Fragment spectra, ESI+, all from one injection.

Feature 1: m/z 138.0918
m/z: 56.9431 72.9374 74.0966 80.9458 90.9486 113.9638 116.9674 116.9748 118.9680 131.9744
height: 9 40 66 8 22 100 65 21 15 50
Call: Likely inorganic or metal-containing ion. Eluted at 2.8 min.

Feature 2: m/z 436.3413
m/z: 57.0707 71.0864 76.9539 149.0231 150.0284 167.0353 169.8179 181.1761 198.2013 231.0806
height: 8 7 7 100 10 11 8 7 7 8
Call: Likely Diisononyl phthalate, CC(C)CCCCCCOC(=O)c1ccccc1C(=O)OCCCCCCC(C)C or a close isomer (C26H42O4, [M+NH4]+). Class: Benzene and substituted derivatives. Eluted at 3.0 min.
Peak assignments: 57.0707 = C4H9+; 71.0864 = C5H11+; 149.0231 = C8H5O3+; 167.0353 = C8H7O4+
Ranked candidates for C26H42O4 [M+NH4]+: Diisononyl phthalate, CC(C)CCCCCCOC(=O)c1ccccc1C(=O)OCCCCCCC(C)C, p=0.39; Bis(3,5,5-trimethylhexyl) phthalate, CC(CCOC(=O)c1ccccc1C(=O)OCCC(C)CC(C)(C)C)CC(C)(C)C, p=0.06; Dinonyl phthalate, CCCCCCCCCOC(=O)c1ccccc1C(=O)OCCCCCCCCC, p=0.04; something else, p=0.51

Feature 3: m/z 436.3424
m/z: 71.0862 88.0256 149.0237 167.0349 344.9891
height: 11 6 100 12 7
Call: C26H46NO4+; most likely C26H42O4 as [M+NH4]+. No structure assigned. Class: Benzene and substituted derivatives. Eluted at 3.3 min.
Peak assignments: 71.0862 = C5H11+; 149.0237 = C8H5O3+; 167.0349 = C8H7O4+
Ranked candidates for C26H42O4 [M+NH4]+: Dinonyl phthalate, CCCCCCCCCOC(=O)c1ccccc1C(=O)OCCCCCCCCC, p=0.11; Octyl decyl phthalate, CCCCCCCCCCOC(=O)c1ccccc1C(=O)OCCCCCCCC, p=0.05; 1-O-heptyl 2-O-undecyl benzene-1,2-dicarboxylate, CCCCCCCCCCCOC(=O)c1ccccc1C(=O)OCCCCCCC, p=0.04; bis(2-ethylheptyl) benzene-1,2-dicarboxylate, CCCCCC(CC)COC(=O)c1ccccc1C(=O)OCC(CC)CCCCC, p=0.03; something else, p=0.77

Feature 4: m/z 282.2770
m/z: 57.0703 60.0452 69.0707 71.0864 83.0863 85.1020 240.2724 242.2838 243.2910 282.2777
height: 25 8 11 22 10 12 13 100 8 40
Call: Best ion formula, uncertain: C18H36NO+. Eluted at 5.1 min.
Peak assignments: 57.0703 = C4H9+; 60.0452 = C2H6NO+; 69.0707 = C5H9+; 71.0864 = C5H11+; 83.0863 = C6H11+; 85.1020 = C6H13+; 282.2777 = precursor
Ranked candidates for C18H37NO2 [M+H-H2O]+: N-[(2S,3R)-3-hydroxyhexadecan-2-yl]acetamide, CCCCCCCCCCCCCC(O)C(C)NC(C)=O, p=0.16; N-(16-hydroxyhexadecyl)acetamide, CC(=O)NCCCCCCCCCCCCCCCCO, p=0.05; N-(1-hydroxyhexadecan-2-yl)acetamide, CCCCCCCCCCCCCCC(CO)NC(C)=O, p=0.03; something else, p=0.76

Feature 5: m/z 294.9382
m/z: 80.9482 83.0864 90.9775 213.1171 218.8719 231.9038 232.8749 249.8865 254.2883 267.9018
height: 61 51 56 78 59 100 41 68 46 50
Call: Fragments with one fitting formula: 83.0864 C6H11+. Formula: undetermined. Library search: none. Eluted at 7.8 min.

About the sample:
Instrument: Q-Exactive
Run type: blank
Project: Mouse Fecal Metabolites
